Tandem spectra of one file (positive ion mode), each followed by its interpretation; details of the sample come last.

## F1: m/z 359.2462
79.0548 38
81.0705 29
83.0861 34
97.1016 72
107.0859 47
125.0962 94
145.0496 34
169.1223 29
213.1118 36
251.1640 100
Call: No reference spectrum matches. No confident formula. Low-mass fragments fit 107.0859 C8H11+, 97.1016 C7H13+, 83.0861 C6H11+, 81.0705 C6H9+, 79.0548 C6H7+. Retention time: 3.6 min.

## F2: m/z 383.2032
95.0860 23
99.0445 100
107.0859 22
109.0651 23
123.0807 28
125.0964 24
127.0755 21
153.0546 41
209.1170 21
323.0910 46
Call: Best ion formula, uncertain: C18H32NaO7+. This spectrum alone may not be enough to confirm it. Estimated probability 0.62. Retention time: 3.5 min.
Chance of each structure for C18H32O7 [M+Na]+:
Tributyl citrate, CCCCOC(=O)CC(O)(CC(=O)OCCCC)C(=O)OCCCC, p=0.43
something else, p=0.57
Assigned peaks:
95.0860 C7H11+
99.0445 C5H7O2+
107.0859 C8H11+
109.0651 C7H9O+
127.0755 C7H11O2+
153.0546 C8H9O3+
209.1170 C12H17O3+

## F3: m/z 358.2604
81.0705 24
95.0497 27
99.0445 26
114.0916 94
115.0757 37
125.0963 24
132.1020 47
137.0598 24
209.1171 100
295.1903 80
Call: Best ion formula, uncertain: C19H36NO5+. A better scan would help confirm this. Estimated probability 0.72. Retention time: 3.5 min.
Assigned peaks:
81.0705 C6H9+
95.0497 C6H7O+
99.0445 C5H7O2+
115.0757 C6H11O2+
137.0598 C8H9O2+
295.1903 C17H27O4+

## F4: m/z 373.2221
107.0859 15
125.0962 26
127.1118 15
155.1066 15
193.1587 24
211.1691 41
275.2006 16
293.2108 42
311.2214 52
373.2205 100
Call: Best ion formula, uncertain: C19H33O7+. A better scan would help confirm this. Estimated probability 0.70. Retention time: 3.4 min.
Assigned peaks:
107.0859 C8H11+
127.1118 C8H15O+
155.1066 C9H15O2+
193.1587 C13H21O+
211.1691 C13H23O2+
275.2006 C18H27O2+
293.2108 C18H29O3+
311.2214 C18H31O4+
373.2205 C19H33O7+ (precursor)

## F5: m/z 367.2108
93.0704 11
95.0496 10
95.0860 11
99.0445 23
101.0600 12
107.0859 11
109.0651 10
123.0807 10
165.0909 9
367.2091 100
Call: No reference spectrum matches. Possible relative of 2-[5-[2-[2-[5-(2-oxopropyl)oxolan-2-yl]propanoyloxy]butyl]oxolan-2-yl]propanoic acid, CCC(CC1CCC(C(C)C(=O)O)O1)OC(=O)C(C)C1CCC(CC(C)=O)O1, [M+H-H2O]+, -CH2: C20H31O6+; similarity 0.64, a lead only. Candidate ion formulas, none certain: C20H31O6+ (96% of fragment height). If C20H31O6+: assigned ions: 165.0909 C10H13O2+, 109.0651 C7H9O+, 107.0859 C8H11+, 101.0600 C5H9O2+, 99.0445 C5H7O2+, 95.0860 C7H11+, 95.0496 C6H7O+, 93.0704 C7H9+. Retention time: 3.6 min.

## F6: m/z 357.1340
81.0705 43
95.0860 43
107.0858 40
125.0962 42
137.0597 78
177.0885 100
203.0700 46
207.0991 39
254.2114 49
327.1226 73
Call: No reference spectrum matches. No confident formula. Low-mass fragments fit 107.0858 C8H11+, 95.0860 C7H11+, 81.0705 C6H9+. Retention time: 3.6 min.

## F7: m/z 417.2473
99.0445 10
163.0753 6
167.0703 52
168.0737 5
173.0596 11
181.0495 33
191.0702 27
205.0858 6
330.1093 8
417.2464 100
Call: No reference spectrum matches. No confident formula. Low-mass fragments fit 99.0445 C5H7O2+. Retention time: 3.5 min.

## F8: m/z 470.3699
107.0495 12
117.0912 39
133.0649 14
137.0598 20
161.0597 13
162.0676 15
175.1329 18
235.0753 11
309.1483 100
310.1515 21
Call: Best ion formula, uncertain: C23H52NO8+. A better scan would help confirm this. Retention time: 3.6 min.

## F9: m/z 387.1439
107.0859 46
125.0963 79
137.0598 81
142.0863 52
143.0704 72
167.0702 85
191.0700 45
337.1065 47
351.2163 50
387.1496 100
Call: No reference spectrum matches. No confident formula. Low-mass fragments fit 143.0704 C7H11O3+, 142.0863 C7H12NO2+, 107.0859 C8H11+. Retention time: 3.6 min.

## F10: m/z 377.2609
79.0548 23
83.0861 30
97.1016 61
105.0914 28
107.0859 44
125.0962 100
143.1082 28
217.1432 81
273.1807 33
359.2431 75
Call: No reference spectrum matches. No confident formula. Low-mass fragments fit 107.0859 C8H11+, 105.0914 C5H13O2+, 97.1016 C7H13+, 83.0861 C6H11+, 79.0548 C6H7+. Retention time: 3.6 min.

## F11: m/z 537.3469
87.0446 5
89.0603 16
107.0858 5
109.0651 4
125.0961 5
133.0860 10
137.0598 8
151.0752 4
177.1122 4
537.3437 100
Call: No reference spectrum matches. No confident formula. Low-mass fragments fit 109.0651 C7H9O+, 107.0858 C8H11+, 89.0603 C4H9O2+, 87.0446 C4H7O2+. Commonly read as 89.0603 (polyethylene glycol unit), though other structures fit. Retention time: 3.5 min.

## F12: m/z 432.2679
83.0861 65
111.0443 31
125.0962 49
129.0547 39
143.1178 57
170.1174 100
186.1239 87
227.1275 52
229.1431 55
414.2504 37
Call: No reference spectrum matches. No confident formula. Low-mass fragments fit 129.0547 C6H9O3+, 111.0443 C6H7O2+, 83.0861 C6H11+. Retention time: 3.6 min.

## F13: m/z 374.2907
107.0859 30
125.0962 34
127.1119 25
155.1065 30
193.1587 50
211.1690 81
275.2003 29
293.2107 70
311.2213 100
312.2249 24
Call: Best ion formula, uncertain: C20H40NO5+. A better scan would help confirm this. Estimated probability 0.83. Retention time: 3.4 min.
Assigned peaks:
107.0859 C8H11+
127.1119 C8H15O+
155.1065 C9H15O2+
193.1587 C13H21O+
211.1690 C13H23O2+
275.2003 C18H27O2+
293.2107 C18H29O3+
311.2213 C18H31O4+

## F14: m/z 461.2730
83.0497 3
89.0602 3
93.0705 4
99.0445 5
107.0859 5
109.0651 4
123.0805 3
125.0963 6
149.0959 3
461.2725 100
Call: Likely formula C21H42O9 ([M+Na]+, ion C21H42NaO9+). This ion alone may not settle the call. Estimated probability 0.90. Retention time: 3.5 min.
Assigned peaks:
83.0497 C5H7O+
89.0602 C4H9O2+
93.0705 C7H9+
99.0445 C5H7O2+
107.0859 C8H11+
109.0651 C7H9O+
149.0959 C10H13O+
461.2725 C21H42NaO9+ (precursor)

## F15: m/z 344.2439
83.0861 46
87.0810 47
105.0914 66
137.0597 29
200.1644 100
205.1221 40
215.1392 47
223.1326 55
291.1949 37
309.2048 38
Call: Best ion formula, uncertain: C18H34NO5+. A better scan would help confirm this. Estimated probability 0.87. Retention time: 3.7 min.
Assigned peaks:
83.0861 C6H11+
87.0810 C5H11O+
105.0914 C5H13O2+
137.0597 C8H9O2+
200.1644 C11H22NO2+
291.1949 C18H27O3+

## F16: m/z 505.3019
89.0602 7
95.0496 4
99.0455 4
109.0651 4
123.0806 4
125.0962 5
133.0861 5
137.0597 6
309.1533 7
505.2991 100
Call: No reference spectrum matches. Candidate ion formulas, none certain: C25H45O10+ (95% of fragment height). Low-mass fragments fit 109.0651 C7H9O+, 95.0496 C6H7O+, 89.0602 C4H9O2+. Commonly read as 89.0602 (polyethylene glycol unit), though other structures fit. Retention time: 3.6 min.

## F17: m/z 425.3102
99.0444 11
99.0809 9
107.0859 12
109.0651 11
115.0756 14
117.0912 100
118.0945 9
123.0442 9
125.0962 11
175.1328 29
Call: Likely PPG (7), CC(O)COC(C)COC(C)COC(C)COC(C)COC(C)COC(C)CO or a close isomer (C21H44O8, [M+H]+). Class: Organooxygen compounds. Estimated probability 0.77. Retention time: 3.6 min.
Chance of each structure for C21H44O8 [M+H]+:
PPG (7), CC(O)COC(C)COC(C)COC(C)COC(C)COC(C)COC(C)CO, p=0.34
OCCCOCCCOCCCOCCCOCCCOCCCOCCCO, p=0.05
CC(O)COCC(C)OCC(C)OCC(C)OCC(C)OCC(C)OCC(C)O, p=0.04
something else, p=0.57
Assigned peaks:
99.0444 C5H7O2+
99.0809 C6H11O+
107.0859 C8H11+
109.0651 C7H9O+
115.0756 C6H11O2+
117.0912 C6H13O2+
123.0442 C7H7O2+
175.1328 C9H19O3+

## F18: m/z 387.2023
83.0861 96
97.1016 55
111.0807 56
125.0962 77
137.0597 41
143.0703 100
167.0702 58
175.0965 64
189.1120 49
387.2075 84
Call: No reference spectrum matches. Candidate ion formulas, none certain: C20H27N4O4+ (92% of fragment height); C19H31O8+ (88% of fragment height). Low-mass fragments fit 143.0703 C7H11O3+, 111.0807 C7H11O+, 97.1016 C7H13+, 83.0861 C6H11+. Retention time: 3.6 min.

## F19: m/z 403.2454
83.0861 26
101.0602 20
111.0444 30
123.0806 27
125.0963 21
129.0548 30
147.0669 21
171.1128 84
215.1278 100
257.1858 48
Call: Best ion formula, uncertain: C24H35O5+. A better scan would help confirm this. Estimated probability 0.58. Retention time: 3.5 min.
Assigned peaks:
83.0861 C6H11+
101.0602 C5H9O2+
111.0444 C6H7O2+
129.0548 C6H9O3+
215.1278 C11H19O4+

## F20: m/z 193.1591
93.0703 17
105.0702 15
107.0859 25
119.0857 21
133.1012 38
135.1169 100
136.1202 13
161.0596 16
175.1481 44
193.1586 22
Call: Likely formula C13H20O ([M+H]+, ion C13H21O+). Estimated probability 0.80. Retention time: 3.5 min.
Chance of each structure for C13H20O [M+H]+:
Ionone, CC(=O)C=CC1C(C)=CCCC1(C)C, p=0.10
1-(3-methyl-6-prop-1-en-2-ylcyclohex-2-en-1-yl)propan-2-one, C=C(C)C1CCC(C)=CC1CC(C)=O, p=0.05
pseudoionone, CC(=O)C=CC=C(C)CCC=C(C)C, p=0.04
something else, p=0.81
Assigned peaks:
93.0703 C7H9+
105.0702 C8H9+
107.0859 C8H11+
119.0857 C9H11+
135.1169 C10H15+
175.1481 C13H19+
193.1586 C13H21O+ (precursor)

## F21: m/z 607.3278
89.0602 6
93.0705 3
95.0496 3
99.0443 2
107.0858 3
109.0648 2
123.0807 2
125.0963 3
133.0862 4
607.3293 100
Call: The ion is C27H52NaO13+. This ion alone may not settle the call. Retention time: 3.5 min.

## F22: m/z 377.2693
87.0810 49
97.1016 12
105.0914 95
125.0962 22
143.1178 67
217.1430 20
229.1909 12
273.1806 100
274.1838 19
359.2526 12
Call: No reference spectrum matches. No confident formula. Low-mass fragments fit 105.0914 C5H13O2+, 97.1016 C7H13+, 87.0810 C5H11O+. Retention time: 3.6 min.

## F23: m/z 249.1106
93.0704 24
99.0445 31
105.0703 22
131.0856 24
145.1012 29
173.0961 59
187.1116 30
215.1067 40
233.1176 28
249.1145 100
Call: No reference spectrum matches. No confident formula. Low-mass fragments fit 145.1012 C11H13+, 131.0856 C10H11+, 105.0703 C8H9+, 99.0445 C5H7O2+, 93.0704 C7H9+. Retention time: 3.4 min.

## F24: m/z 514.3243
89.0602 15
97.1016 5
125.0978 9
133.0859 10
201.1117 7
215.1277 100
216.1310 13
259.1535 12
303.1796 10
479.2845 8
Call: Likely formula C23H44O11 ([M+NH4]+, ion C23H48NO11+). Estimated probability 0.79. Retention time: 3.4 min.
Assigned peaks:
89.0602 C4H9O2+
97.1016 C7H13+
201.1117 C10H17O4+
215.1277 C11H19O4+
259.1535 C13H23O5+
479.2845 C23H43O10+

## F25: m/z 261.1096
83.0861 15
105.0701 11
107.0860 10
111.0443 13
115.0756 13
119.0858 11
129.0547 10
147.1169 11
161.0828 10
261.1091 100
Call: Likely formula C13H18O4 ([M+Na]+, ion C13H18NaO4+). A better scan would help confirm this. Estimated probability 0.75. Retention time: 3.7 min.
Assigned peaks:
83.0861 C6H11+
105.0701 C8H9+
107.0860 C8H11+
111.0443 C6H7O2+
115.0756 C6H11O2+
119.0858 C9H11+
129.0547 C6H9O3+
147.1169 C11H15+
261.1091 C13H18NaO4+ (precursor)

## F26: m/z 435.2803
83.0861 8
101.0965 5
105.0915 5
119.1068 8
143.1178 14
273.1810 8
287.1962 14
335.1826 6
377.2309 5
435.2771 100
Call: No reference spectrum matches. Candidate ion formulas, none certain: C19H39N4O7+ (91% of fragment height). Low-mass fragments fit 143.1178 C7H15N2O+, 119.1068 C6H15O2+, 105.0915 C5H13O2+, 101.0965 C6H13O+, 83.0861 C6H11+. Retention time: 3.7 min.

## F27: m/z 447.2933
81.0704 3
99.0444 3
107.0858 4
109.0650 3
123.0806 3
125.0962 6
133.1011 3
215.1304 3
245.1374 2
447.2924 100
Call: Likely formula C21H44O8 ([M+Na]+, ion C21H44NaO8+). This ion alone may not settle the call. Estimated probability 0.78. Retention time: 3.7 min.
Assigned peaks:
81.0704 C6H9+
99.0444 C5H7O2+
107.0858 C8H11+
109.0650 C7H9O+
447.2924 C21H44NaO8+ (precursor)

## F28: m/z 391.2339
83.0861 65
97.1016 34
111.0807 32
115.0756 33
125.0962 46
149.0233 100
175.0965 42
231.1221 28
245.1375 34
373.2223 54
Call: Best ion formula, uncertain: C19H35O8+. Retention time: 3.6 min.
Assigned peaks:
83.0861 C6H11+
97.1016 C7H13+
111.0807 C7H11O+
115.0756 C6H11O2+
149.0233 C8H5O3+
175.0965 C8H15O4+
231.1221 C11H19O5+
245.1375 C12H21O5+
373.2223 C19H33O7+

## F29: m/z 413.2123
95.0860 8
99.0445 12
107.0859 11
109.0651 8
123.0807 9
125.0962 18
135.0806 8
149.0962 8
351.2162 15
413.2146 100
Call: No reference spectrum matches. No confident formula. Low-mass fragments fit 149.0962 C10H13O+, 109.0651 C7H9O+, 107.0859 C8H11+, 99.0445 C5H7O2+, 95.0860 C7H11+. Retention time: 3.6 min.

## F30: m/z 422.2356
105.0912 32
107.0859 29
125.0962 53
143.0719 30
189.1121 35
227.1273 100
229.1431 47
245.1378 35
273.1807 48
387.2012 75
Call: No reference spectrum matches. No confident formula. Low-mass fragments fit 107.0859 C8H11+, 105.0912 C5H13O2+. Retention time: 3.6 min.

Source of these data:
Listed for the study as a whole: Homo sapiens, environmental samples
Mass spectrometer: Orbitrap (Q-Exactive)
Study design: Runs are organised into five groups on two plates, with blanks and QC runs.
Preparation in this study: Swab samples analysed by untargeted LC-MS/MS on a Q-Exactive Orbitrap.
Material: swab
MassIVE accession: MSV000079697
